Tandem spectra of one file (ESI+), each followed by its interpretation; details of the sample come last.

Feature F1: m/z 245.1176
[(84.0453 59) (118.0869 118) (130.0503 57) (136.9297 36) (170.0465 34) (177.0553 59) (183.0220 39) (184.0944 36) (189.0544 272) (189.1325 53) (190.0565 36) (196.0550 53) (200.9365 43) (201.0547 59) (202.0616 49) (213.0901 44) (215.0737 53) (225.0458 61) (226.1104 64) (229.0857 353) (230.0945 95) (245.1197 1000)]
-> Mass differences fit CH4O to 213.0901, C4H8 to 189.0544, C5H8 to 177.0553. No formula scored well. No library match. Retention time: 0.7 min.

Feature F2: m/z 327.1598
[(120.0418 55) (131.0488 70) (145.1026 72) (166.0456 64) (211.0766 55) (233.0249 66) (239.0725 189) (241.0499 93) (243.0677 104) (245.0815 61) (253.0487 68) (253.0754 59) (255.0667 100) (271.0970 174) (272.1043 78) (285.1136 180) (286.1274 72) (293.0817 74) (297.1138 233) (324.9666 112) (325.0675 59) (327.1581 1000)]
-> Ion formula probably C20H23O4+. Retention time: 1.0 min.

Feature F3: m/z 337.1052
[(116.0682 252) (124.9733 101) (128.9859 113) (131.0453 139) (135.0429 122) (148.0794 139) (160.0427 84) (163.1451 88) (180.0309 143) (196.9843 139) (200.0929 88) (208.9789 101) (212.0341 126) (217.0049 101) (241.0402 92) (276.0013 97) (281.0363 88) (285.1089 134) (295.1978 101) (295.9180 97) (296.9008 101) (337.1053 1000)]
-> Ion formula probably C18H18NaO5+. This ion alone may not settle the call. Retention time: 0.8 min.

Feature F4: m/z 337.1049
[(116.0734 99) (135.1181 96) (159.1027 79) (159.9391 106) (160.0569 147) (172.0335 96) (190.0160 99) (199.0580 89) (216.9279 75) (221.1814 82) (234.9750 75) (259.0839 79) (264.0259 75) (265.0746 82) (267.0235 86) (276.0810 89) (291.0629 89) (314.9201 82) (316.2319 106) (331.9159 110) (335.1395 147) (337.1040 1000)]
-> Ion formula probably C18H18NaO5+. This ion alone may not settle the call. Retention time: 0.8 min.

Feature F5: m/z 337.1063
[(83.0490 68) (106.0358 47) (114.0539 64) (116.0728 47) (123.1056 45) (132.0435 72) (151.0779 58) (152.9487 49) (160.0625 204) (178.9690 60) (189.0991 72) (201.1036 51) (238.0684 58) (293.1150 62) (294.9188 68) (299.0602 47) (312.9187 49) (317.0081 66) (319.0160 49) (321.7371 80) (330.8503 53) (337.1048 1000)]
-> Ion formula probably C18H18NaO5+. This ion alone may not settle the call. Retention time: 0.8 min.

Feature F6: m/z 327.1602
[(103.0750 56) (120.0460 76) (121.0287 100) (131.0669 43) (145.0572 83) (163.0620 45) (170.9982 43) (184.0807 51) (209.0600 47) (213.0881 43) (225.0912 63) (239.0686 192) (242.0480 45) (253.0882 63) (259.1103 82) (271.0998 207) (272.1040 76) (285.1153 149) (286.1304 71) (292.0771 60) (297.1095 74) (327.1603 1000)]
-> Ion formula probably C20H23O4+. Retention time: 1.0 min.

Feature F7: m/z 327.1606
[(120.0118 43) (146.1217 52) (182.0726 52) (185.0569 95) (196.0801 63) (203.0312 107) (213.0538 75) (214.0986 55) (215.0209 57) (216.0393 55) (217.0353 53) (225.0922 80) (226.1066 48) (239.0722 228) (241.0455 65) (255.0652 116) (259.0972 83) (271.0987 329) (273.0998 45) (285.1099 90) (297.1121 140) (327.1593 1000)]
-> Ion formula C20H23O4+; adduct and structure open. This scan alone may not settle the call. Retention time: 1.0 min.

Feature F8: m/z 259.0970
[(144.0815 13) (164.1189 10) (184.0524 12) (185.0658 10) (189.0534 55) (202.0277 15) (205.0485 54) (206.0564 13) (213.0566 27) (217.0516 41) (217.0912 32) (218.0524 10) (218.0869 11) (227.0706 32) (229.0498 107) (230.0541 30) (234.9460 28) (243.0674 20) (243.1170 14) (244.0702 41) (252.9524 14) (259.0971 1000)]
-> C15H15O4+; most likely C15H14O4 as [M+H]+. No structure assigned. Retention time: 0.9 min.

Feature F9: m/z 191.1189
[(118.0583 55) (121.9664 50) (128.0173 50) (135.0993 59) (137.0587 61) (150.9370 52) (160.0762 1000)[C10H10NO+ (loss of CH5N)] (161.0784 107) (167.9760 89) (175.0193 50) (181.8994 30) (187.0444 41) (189.0088 128) (191.1170 271)[C11H15N2O+ precursor]]
-> Likely N-Methylserotonin, CNCCc1c[nH]c2ccc(O)cc12 (C11H14N2O, [M+H]+). Class: Indoles and derivatives. This scan alone may not settle the call. Retention time: 0.8 min.
Ranked candidates for C11H14N2O [M+H]+: N-Methylserotonin, CNCCc1c[nH]c2ccc(O)cc12, p=0.70 | not listed, p=0.30

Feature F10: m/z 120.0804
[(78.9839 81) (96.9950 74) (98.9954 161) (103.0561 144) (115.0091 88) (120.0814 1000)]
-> Ion formula probably C8H10N+. Retention time: 0.8 min.

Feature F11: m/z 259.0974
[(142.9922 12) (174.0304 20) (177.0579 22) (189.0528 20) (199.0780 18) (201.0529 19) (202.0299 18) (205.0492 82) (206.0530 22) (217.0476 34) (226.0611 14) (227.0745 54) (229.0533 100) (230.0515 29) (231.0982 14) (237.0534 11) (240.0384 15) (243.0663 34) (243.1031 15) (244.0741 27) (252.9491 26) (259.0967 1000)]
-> Ion formula C15H15O4+; adduct and structure open. This scan alone may not settle the call. Retention time: 1.0 min.

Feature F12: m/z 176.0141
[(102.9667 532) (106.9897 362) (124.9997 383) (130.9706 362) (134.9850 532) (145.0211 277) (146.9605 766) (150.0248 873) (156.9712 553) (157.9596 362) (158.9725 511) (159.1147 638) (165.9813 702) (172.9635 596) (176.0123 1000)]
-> Likely inorganic or metal-containing ion. Retention time: 0.9 min.

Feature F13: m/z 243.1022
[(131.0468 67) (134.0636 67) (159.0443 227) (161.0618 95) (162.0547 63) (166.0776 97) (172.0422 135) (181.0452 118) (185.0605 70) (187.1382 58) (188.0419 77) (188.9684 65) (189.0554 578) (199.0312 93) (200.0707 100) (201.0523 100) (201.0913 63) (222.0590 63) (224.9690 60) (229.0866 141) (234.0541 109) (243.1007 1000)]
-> Ion formula C15H15O3+; adduct and structure open. Retention time: 0.8 min.

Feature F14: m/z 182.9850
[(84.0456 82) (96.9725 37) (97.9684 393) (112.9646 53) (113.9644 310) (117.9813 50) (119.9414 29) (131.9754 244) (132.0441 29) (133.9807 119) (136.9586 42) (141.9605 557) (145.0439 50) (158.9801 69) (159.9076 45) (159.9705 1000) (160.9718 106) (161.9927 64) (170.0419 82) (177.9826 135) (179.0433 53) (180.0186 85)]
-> Likely inorganic or metal-containing ion. Retention time: 0.8 min.

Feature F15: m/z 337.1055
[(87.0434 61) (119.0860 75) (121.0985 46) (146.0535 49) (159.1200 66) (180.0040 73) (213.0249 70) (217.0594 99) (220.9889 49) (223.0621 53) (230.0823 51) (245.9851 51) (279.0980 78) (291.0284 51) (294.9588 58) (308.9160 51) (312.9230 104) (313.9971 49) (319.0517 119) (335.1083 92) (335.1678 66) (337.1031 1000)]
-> Ion formula probably C18H18NaO5+. This ion alone may not settle the call. Retention time: 1.0 min.

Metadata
Species: Citrus sinensis
MS platform: maXis 4G
Preparation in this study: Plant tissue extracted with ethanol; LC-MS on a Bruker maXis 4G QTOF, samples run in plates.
Sample: strain: Parson Brown; genotype: rootstock: Sour Orange; hlb disease rating: 2; material: Roots; health: Survivor
Data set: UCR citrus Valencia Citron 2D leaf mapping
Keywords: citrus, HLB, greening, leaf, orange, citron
